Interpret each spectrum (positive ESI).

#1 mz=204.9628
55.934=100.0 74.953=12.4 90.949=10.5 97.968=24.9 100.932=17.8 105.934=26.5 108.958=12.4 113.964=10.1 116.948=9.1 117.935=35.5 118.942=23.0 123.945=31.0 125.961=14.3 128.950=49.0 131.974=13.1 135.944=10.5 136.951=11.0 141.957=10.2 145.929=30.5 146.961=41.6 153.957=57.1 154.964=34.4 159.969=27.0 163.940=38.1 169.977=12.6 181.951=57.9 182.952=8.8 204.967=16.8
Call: Reads as inorganic or metal-containing ion. (p = 0.80). Retention 0.6 min.

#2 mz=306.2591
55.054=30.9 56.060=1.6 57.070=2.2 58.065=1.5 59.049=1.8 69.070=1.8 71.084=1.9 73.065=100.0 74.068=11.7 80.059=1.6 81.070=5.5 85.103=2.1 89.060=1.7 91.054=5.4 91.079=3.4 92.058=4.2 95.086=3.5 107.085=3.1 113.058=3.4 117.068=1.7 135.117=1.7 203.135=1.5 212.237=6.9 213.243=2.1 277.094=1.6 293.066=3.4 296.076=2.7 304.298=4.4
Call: Low-mass fragments fit 91.054 C7H7+, 81.070 C6H9+, 55.054 C4H7+. Retention 8.2 min.

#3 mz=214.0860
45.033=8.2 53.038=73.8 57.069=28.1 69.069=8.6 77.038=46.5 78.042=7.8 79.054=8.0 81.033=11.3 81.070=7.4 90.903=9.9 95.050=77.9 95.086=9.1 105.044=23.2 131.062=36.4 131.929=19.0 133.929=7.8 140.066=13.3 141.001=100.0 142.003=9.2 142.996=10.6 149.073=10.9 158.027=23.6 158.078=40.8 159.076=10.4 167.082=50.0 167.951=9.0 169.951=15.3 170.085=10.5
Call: Low-mass fragments fit 105.044 C6H5N2+, 95.086 C7H11+, 95.050 C6H7O+, 81.070 C6H9+, 79.054 C6H7+, 77.038 C6H5+, 53.038 C4H5+, 45.033 C2H5O+. Retention 7.9 min.

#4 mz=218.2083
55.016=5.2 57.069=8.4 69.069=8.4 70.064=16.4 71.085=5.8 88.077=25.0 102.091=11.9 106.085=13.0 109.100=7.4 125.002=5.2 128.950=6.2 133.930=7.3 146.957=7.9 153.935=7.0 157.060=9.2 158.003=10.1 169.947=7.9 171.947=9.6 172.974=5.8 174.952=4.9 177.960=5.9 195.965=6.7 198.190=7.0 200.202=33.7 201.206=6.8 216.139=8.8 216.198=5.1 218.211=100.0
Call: Composition C12H28NO2+; not identified further. This scan alone may not settle the call. Retention 6.0 min.

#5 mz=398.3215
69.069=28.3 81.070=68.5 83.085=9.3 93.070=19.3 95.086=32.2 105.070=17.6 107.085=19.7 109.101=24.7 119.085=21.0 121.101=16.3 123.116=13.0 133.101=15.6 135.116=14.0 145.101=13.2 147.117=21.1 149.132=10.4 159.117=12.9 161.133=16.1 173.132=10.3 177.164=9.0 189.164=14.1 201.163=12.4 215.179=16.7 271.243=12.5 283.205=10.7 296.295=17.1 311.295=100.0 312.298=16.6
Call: Low-mass fragments fit 173.132 C13H17+, 161.133 C12H17+, 159.117 C12H15+, 149.132 C11H17+, 147.117 C11H15+, 145.101 C11H13+, 135.116 C10H15+, 133.101 C10H13+, 123.116 C9H15+, 121.101 C9H13+, 119.085 C9H11+, 109.101 C8H13+, 107.085 C8H11+, 105.070 C8H9+, 95.086 C7H11+, 93.070 C7H9+, 83.085 C6H11+, 81.070 C6H9+, 69.069 C5H9+. Candidate ion formulas, none certain: C23H44NO4+ (score 0.49, explains 96%). Retention 8.9 min.

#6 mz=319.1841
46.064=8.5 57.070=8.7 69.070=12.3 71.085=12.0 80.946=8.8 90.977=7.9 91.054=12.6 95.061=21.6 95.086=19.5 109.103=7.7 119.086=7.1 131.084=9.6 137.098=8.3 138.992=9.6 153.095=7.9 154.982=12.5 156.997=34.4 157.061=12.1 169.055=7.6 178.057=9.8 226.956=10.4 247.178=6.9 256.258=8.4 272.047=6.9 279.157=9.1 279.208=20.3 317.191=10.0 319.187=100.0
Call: Low-mass fragments fit 119.086 C9H11+, 95.086 C7H11+, 91.054 C7H7+, 71.085 C5H11+, 69.070 C5H9+, 57.070 C4H9+, 46.064 C2H8N+. Retention 7.4 min.

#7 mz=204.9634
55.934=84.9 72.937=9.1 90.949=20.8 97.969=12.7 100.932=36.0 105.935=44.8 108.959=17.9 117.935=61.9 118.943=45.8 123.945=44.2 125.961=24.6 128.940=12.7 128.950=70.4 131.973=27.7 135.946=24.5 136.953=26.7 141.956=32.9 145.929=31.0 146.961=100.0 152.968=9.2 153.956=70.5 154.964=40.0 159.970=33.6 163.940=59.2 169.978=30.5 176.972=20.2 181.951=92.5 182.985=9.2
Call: Reads as inorganic or metal-containing ion. (p = 0.80). Retention 0.1 min.

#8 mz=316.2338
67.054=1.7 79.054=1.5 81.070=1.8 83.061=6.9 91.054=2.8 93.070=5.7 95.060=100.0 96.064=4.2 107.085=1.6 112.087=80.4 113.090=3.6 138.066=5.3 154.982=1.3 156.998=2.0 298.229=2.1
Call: C19H30N3O+; most likely C19H29N3O as [M+H]+. No structure assigned. (p = 0.72). Retention 7.3 min.
Peaks:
  83.061 C4H7N2+
  93.070 C7H9+
  95.060 C5H7N2+
  112.087 C5H10N3+
  138.066 C6H8N3O+

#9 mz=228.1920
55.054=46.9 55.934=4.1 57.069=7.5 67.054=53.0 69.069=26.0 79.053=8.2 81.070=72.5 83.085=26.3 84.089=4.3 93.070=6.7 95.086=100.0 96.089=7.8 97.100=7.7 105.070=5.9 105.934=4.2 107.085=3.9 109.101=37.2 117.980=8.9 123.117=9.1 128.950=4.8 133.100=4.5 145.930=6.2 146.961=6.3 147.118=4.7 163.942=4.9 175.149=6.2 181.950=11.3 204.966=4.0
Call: Unassigned. Retention 7.7 min.

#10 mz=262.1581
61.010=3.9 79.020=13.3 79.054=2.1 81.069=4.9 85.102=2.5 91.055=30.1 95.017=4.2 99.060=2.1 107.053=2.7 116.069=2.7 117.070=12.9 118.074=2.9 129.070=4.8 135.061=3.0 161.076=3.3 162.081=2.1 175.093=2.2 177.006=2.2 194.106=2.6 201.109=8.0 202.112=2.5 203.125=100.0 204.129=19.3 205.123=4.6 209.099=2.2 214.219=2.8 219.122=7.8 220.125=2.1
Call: Low-mass fragments fit 117.070 C9H9+, 91.055 C7H7+. Retention 6.9 min.

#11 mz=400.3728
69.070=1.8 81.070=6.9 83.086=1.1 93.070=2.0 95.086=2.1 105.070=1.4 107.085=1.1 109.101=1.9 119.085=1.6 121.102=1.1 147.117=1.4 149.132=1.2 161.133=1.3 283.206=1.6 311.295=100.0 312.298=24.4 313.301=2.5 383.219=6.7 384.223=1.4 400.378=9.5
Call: Tentatively 2-hydroxyethyl-dimethyl-(2-octadecanoyloxyethyl)azanium, CCCCCCCCCCCCCCCCCC(=O)OCC[N+](C)(C)CCO or a related isomer (C24H50NO3, [M]+). (p = 0.57). Retention 9.0 min.
Peaks:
  81.070 C6H9+
  311.295 C20H39O2+ (C4H11NO lost)
  400.378 precursor
Chance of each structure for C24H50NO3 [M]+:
  2-hydroxyethyl-dimethyl-(2-octadecanoyloxyethyl)azanium, CCCCCCCCCCCCCCCCCC(=O)OCC[N+](C)(C)CCO: 57%
  something else: 43%

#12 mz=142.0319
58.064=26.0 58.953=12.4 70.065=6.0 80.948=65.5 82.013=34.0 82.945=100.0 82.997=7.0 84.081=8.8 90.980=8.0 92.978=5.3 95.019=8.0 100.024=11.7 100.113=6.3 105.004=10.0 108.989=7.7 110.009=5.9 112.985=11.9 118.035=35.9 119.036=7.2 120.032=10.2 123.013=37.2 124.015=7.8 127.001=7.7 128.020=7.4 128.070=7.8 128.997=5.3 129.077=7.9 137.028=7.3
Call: Low-mass fragments fit 70.065 C4H8N+. Retention 1.1 min.

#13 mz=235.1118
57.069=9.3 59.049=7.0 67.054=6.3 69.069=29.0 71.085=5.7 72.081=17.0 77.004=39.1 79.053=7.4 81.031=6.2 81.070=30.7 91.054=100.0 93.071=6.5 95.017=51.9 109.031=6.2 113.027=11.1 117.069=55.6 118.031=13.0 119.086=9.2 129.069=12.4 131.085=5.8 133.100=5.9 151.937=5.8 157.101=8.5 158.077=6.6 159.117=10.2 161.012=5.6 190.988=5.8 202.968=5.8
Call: Low-mass fragments fit 159.117 C12H15+, 157.101 C12H13+, 117.069 C9H9+, 93.071 C7H9+, 91.054 C7H7+, 81.070 C6H9+, 72.081 C4H10N+, 71.085 C5H11+, 69.069 C5H9+, 67.054 C5H7+, 59.049 C3H7O+, 57.069 C4H9+. Retention 7.1 min.

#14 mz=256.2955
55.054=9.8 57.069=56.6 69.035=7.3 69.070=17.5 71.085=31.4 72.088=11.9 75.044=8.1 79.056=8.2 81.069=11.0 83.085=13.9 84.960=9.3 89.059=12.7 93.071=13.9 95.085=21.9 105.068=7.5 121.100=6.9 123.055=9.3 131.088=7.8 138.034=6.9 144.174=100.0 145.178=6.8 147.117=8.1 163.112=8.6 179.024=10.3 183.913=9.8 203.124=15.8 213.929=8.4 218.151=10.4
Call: Low-mass fragments fit 55.054 C4H7+. Retention 7.6 min.

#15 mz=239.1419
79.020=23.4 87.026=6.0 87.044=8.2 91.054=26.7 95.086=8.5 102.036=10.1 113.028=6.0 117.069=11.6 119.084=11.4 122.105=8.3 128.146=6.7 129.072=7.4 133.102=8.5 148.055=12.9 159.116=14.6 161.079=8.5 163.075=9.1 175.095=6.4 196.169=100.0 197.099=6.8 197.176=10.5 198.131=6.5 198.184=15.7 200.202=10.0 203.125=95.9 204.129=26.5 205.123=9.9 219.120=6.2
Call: Low-mass fragments fit 159.116 C12H15+, 117.069 C9H9+, 95.086 C7H11+, 91.054 C7H7+. Retention 7.9 min.

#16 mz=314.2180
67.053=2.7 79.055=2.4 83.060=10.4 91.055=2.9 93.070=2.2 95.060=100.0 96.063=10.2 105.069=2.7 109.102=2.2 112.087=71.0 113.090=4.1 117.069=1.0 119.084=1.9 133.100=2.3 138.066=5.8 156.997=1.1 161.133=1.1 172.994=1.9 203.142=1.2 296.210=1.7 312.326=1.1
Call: C19H28N3O+; most likely C19H27N3O as [M+H]+. No structure assigned. (p = 0.75). Retention 7.0 min.
Peaks:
  83.060 C4H7N2+
  95.060 C5H7N2+
  112.087 C5H10N3+
  138.066 C6H8N3O+

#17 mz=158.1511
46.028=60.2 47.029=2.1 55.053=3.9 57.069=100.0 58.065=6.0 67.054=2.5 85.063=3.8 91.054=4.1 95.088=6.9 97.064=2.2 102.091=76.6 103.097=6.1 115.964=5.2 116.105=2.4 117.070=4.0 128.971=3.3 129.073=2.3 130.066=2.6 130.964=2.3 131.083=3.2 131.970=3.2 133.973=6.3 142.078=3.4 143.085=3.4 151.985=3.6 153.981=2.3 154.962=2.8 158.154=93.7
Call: Unknown. Retention 7.7 min.

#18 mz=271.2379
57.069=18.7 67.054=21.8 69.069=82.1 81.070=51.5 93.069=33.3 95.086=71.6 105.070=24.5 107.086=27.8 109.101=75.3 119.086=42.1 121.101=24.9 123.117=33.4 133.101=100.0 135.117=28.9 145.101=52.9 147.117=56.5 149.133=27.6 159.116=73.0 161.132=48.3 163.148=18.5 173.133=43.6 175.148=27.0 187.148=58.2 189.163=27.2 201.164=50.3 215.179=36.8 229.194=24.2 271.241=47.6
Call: Best ion formula, uncertain: C20H31+. (p = 0.80). Retention 8.7 min.
Peaks:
  57.069 C4H9+
  67.054 C5H7+
  69.069 C5H9+
  81.070 C6H9+
  93.069 C7H9+
  95.086 C7H11+
  105.070 C8H9+
  107.086 C8H11+
  109.101 C8H13+
  119.086 C9H11+
  121.101 C9H13+
  123.117 C9H15+
  133.101 C10H13+
  135.117 C10H15+
  145.101 C11H13+
  147.117 C11H15+
  149.133 C11H17+
  159.116 C12H15+
  161.132 C12H17+
  163.148 C12H19+
  173.133 C13H17+ (C7H14 lost)
  175.148 C13H19+ (C7H12 lost)
  187.148 C14H19+ (C6H12 lost)
  189.163 C14H21+ (C6H10 lost)
  201.164 C15H21+ (C5H10 lost)
  215.179 C16H23+ (C4H8 lost)
  229.194 C17H25+ (C3H6 lost)
  271.241 precursor

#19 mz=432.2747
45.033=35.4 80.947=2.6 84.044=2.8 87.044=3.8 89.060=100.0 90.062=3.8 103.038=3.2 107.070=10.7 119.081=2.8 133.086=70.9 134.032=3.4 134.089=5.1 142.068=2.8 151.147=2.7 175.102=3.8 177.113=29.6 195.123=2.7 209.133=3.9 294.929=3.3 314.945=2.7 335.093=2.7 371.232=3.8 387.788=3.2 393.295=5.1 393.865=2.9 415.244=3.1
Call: [M+NH4]+ of C18H38O10, probably Nonaethylene glycol, OCCOCCOCCOCCOCCOCCOCCOCCOCCO. Likely class: Organooxygen compounds. (p = 0.79). Retention 5.5 min.
Peaks:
  45.033 C2H5O+
  89.060 C4H9O2+
  107.070 C4H11O3+
  133.086 C6H13O3+
  177.113 C8H17O4+
Chance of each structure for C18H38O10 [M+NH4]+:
  Nonaethylene glycol, OCCOCCOCCOCCOCCOCCOCCOCCOCCO: 79%
  something else: 21%

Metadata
Organism or sample type: Taonia atomaria
Instrument: LCMS q-Tof
Preparation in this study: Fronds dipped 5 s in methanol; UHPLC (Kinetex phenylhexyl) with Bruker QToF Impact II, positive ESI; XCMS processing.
Material: algal surface extract
Extract: methanol, 5 s dip
Study: Taonia atomaria surface metabolome 2017 monitoring
